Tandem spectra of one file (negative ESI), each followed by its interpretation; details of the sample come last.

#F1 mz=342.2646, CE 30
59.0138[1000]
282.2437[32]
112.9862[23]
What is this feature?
Best ion formula, uncertain: C19H36NO4-. (p = 0.76). Retention 2.6 min.

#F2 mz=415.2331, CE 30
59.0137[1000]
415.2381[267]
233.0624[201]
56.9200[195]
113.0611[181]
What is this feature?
Best ion formula, uncertain: C21H35O8-. (p = 0.88) The spectrum may be mixed. Retention 2.6 min.

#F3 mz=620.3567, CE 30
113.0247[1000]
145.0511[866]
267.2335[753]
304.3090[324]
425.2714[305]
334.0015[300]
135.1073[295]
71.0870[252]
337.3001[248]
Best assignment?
Best ion formula, uncertain: C30H55NO10P-. Another ion of the same compound would help confirm this. (p = 0.62). Retention 2.6 min.

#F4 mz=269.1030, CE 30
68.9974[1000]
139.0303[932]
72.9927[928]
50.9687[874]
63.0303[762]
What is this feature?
Best ion formula, uncertain: C13H17O6-. A better scan would help confirm this. The spectrum may be mixed. Retention 2.6 min.

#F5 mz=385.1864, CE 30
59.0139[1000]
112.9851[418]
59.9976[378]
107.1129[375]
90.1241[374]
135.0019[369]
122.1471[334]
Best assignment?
Best ion formula, uncertain: C19H29O8-. A better scan would help confirm this. Much of the strong signal is not assigned to this ion. The spectrum may be mixed. Retention 2.6 min.

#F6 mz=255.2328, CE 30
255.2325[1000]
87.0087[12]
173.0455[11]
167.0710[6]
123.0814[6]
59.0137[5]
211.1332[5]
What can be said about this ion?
Ion C16H31O2-, likely [M-H]- of C16H32O2; structure open. Retention 2.6 min.

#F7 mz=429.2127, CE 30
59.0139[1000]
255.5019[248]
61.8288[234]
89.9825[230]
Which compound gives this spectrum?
Best ion formula, uncertain: C21H33O9-. A better scan would help confirm this. (p = 0.83) The spectrum may be mixed. Retention 2.6 min.

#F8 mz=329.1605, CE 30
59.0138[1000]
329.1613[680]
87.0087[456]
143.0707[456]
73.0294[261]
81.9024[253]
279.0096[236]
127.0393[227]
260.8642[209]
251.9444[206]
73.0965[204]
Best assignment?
Best ion formula, uncertain: C16H25O7-. A better scan would help confirm this. (p = 0.82) The spectrum may be mixed. Retention 2.6 min.

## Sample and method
Source: Caenorhabditis elegans
Mass spectrometer: Thermo Orbitrap ID-X Tribrid
Sample metadata: medium: NGM plates with OP50, 51 mM NaCl; genotype: osm-8(dr170) mutant; time: day 1 adult; material: whole worms (day 1 adults); method: negative mode lipidomics, C18; sample source: C.Elegans tissue
Dataset: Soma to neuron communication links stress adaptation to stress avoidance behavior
